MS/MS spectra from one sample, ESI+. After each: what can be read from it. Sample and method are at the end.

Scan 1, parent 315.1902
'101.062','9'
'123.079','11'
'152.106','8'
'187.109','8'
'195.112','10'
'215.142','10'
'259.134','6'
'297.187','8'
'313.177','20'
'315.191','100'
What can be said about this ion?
Not annotated. RT 0.9 min.

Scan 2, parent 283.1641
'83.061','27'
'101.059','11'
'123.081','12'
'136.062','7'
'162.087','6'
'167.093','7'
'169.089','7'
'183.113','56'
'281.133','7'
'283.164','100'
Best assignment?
Small ions: 83.061 C4H7N2+. Tentative formulas, best first: C14H23N2O4+, score 0.33. RT 1.2 min.

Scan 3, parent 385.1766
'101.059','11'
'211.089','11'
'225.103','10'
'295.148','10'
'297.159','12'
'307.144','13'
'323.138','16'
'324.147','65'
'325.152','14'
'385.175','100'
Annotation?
No confident match or formula. RT 3.0 min.

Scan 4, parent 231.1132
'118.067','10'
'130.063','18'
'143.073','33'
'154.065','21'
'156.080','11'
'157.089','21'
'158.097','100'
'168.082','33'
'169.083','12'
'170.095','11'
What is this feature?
The ion is C13H15N2O2+. RT 2.8 min.

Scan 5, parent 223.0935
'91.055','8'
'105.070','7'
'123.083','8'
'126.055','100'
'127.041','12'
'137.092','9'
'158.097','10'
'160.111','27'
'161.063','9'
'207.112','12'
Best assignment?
Unknown. RT 0.8 min.

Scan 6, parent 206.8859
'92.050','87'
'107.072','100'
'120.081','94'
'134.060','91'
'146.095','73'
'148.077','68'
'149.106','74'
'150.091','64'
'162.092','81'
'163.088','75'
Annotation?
No annotation. RT 0.2 min.

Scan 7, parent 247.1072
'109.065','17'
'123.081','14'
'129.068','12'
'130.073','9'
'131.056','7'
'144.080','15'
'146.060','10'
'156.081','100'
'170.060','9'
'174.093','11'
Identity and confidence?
Ion C13H15N2O3+, likely [M+H]+ of C13H14N2O3; structure open. RT 1.5 min.

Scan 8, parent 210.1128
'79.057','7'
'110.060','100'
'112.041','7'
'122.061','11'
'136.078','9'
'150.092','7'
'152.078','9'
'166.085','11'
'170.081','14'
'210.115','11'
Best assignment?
Best ion formula, uncertain: C11H16NO3+. Estimated probability 0.78. RT 0.5 min.
Fragment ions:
110.060 C6H8NO+ loss of C5H8O2
150.092 C9H12NO+ loss of C2H4O2
166.085 C9H12NO2+ loss of C2H4O
170.081 C8H12NO3+ loss of C3H4

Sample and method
Species named by the depositors: Homo sapiens
Mass spectrometer: maXis
Study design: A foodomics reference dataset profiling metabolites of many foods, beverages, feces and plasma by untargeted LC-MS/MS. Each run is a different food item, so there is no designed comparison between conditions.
This injection: method: C18 RP-UHPLC, positive polarity, Bruker maXis Impact; extract: ethanol
Study: CIAO C18-LC-MS/MS Positive Polarity
Keywords: fecal, plasma, food
